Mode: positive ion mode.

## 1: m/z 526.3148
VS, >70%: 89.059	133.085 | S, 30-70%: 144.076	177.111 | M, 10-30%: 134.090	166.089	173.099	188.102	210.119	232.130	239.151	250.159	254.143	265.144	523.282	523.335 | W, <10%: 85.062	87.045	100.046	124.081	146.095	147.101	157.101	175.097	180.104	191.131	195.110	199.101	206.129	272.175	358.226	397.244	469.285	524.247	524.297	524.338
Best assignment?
Fragments with one fitting formula: 157.101 C12H13+, 147.101 C7H15O3+. Eluted at 220 s.

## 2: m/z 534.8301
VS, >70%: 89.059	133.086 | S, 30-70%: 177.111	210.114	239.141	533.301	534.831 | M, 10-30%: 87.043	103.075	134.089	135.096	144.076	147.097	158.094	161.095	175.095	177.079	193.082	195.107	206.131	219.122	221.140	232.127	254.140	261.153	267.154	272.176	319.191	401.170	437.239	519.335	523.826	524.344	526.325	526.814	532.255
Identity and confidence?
Fragments with one fitting formula: 133.086 C6H13O3+, 103.075 C5H11O2+, 89.059 C4H9O2+. Commonly read as 133.086 (polyethylene glycol unit), 89.059 (polyethylene glycol unit), though other structures fit. Eluted at 220 s.

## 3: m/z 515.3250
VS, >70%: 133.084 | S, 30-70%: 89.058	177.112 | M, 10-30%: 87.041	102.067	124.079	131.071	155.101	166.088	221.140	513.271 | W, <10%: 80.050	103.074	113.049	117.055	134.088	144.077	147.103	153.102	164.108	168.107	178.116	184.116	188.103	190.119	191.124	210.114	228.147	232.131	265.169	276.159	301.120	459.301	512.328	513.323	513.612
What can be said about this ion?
Best ion formula, uncertain: C23H48NO11+. What was isolated is the M+1 isotope of that ion. Eluted at 220 s.
